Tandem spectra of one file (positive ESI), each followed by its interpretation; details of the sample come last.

{"id": 1, "precursorMz": 370.0624, "peak_mz": [99.021, 99.984, 124.019, 125.000, 126.010, 141.000, 155.013, 167.025, 169.039, 182.023, 183.032, 195.019, 199.014, 213.033, 227.020, 273.038, 295.025, 306.026], "rel": [9, 100, 11, 19, 35, 14, 8, 21, 14, 80, 26, 71, 16, 16, 9, 14, 9, 9], "assignment": ["", "C3H2NOS+", "C6H6NS+", "", "C4H4N3S+", "C6H5O2S+", "", "C7H7N2OS+", "", "", "C6H7N4OS+ (loss of C7H9NO3S)", "", "", "", "", "", "", "C11H8N5O4S+ (loss of C2H8S)"]}
Interpretation: Tentative composition C13H16N5O4S2+. Retention time: 2.8 min.

{"id": 2, "precursorMz": 266.1645, "peak_mz": [117.060, 123.086, 166.027, 180.082, 194.089, 195.090, 196.089, 197.084, 207.077, 209.106, 210.106, 217.092, 223.129, 223.968, 235.125, 236.122, 266.160], "rel": [4, 3, 2, 3, 7, 100, 12, 2, 2, 17, 3, 2, 4, 4, 3, 3, 4], "assignment": ["", "", "", "", "", "C13H11N2+ (loss of C4H9N)", "", "", "", "C14H13N2+ (loss of C3H7N)", "", "", "", "", "", "", "C17H20N3+ precursor"]}
Interpretation: [M+H]+ of C17H19N3, probably Mirtazapine, CN1CCN2c3ncccc3Cc3ccccc3C2C1. Retention time: 2.9 min.
Chance of each structure for C17H19N3 [M+H]+: Mirtazapine, CN1CCN2c3ncccc3Cc3ccccc3C2C1, p=0.75; CC1CNCC2c3ccccc3Cc3ncccc3N12, p=0.11; not listed, p=0.14

{"id": 3, "precursorMz": 247.1064, "peak_mz": [115.053, 117.057, 118.063, 119.067, 130.064, 132.079, 133.081, 142.063, 143.069, 144.078, 146.058, 147.062, 159.090, 160.076, 169.076, 170.058, 188.069, 189.073], "rel": [11, 11, 63, 7, 38, 60, 12, 41, 24, 31, 83, 9, 100, 11, 7, 42, 50, 7], "assignment": ["C9H7+ (loss of C4H8N2O3)", "", "C8H8N+ (loss of C5H7NO3)", "", "C9H8N+ (loss of C4H7NO3)", "C9H10N+ (loss of C4H5NO3)", "", "C10H8N+ (loss of C3H7NO3)", "C7H11O3+ (loss of C6H4N2)", "", "C9H8NO+ (loss of C4H7NO2)", "", "C10H11N2+ (loss of C3H4O3)", "C10H10NO+ (loss of C3H5NO2)", "C11H9N2+ (loss of C2H6O3)", "C11H8NO+ (loss of C2H7NO2)", "C11H10NO2+ (loss of C2H5NO)", ""]}
Interpretation: Tentative composition C13H15N2O3+. This ion alone may not settle the call. Retention time: 3.1 min.

{"id": 4, "precursorMz": 432.2014, "peak_mz": [152.058, 159.025, 165.066, 167.085, 168.089, 241.095, 255.108, 283.105, 299.137, 313.084, 313.158, 319.054, 331.097, 339.064, 349.107, 357.073, 358.076, 375.080], "rel": [5, 5, 6, 100, 11, 3, 3, 6, 9, 5, 5, 3, 8, 4, 4, 17, 3, 8], "assignment": ["", "", "", "C13H11+", "", "", "", "", "", "", "", "", "", "", "", "", "", ""]}
Interpretation: Tentative composition C23H30NO7+. Retention time: 3.8 min.

{"id": 5, "precursorMz": 271.0628, "peak_mz": [140.024, 141.026, 142.022, 158.045, 165.019, 167.015, 180.076, 191.072, 193.014, 208.098, 209.079, 209.103, 214.046, 226.041, 228.045, 243.061, 245.065, 271.062], "rel": [62, 9, 18, 6, 50, 19, 9, 11, 9, 59, 8, 17, 6, 13, 8, 28, 7, 100], "assignment": ["C7H7ClN+ (loss of C8H5NO)", "", "", "", "C8H6ClN2+ (loss of C7H6O)", "", "", "", "C9H6ClN2O+ (loss of C6H6)", "", "", "", "", "C14H9ClN+ (loss of CH3NO)", "", "", "", "C15H12ClN2O+ precursor"]}
Interpretation: Ion C15H12ClN2O+, likely [M+H]+ of C15H11ClN2O; structure open. Retention time: 4.5 min.

{"id": 6, "precursorMz": 750.5433, "peak_mz": [117.068, 133.084, 147.042, 147.101, 149.133, 177.113, 184.072, 185.075, 203.185, 281.043, 299.062, 361.273, 362.273, 387.281, 390.276, 502.346, 610.538, 694.518], "rel": [4, 4, 4, 4, 5, 4, 100, 12, 4, 4, 18, 24, 12, 4, 8, 4, 4, 5], "assignment": ["C9H9+", "", "", "", "C11H17+", "", "", "", "", "", "", "C23H37O3+", "", "", "", "", "", "C40H73NO6P+ (loss of C3H4O)"]}
Interpretation: Tentative composition C43H77NO7P+. Retention time: 7.4 min.

{"id": 7, "precursorMz": 429.3717, "peak_mz": [135.079, 149.095, 151.075, 159.112, 163.112, 164.112, 165.090, 166.092, 175.112, 177.090, 187.110, 191.106, 201.128, 204.114, 205.122, 219.136, 233.151, 429.374], "rel": [5, 17, 6, 8, 19, 6, 100, 9, 9, 34, 6, 34, 5, 10, 35, 12, 7, 9], "assignment": ["C9H11O+", "C10H13O+", "C9H11O2+", "", "C11H15O+", "", "C10H13O2+", "", "C12H15O+", "C11H13O2+", "C13H15O+", "C12H15O2+", "", "", "C13H17O2+", "C14H19O2+", "C15H21O2+ (loss of C14H28)", "C29H49O2+ precursor"]}
Interpretation: Composition C29H49O2+; not identified further. This scan alone may not settle the call. Retention time: 9.7 min.

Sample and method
Organism: Homo sapiens
Mass spectrometer: maXis
Material: plasma
Dataset: S aureus infection biomarkers
Tags: GNPS, Metabolomics, plasma, human
MassIVE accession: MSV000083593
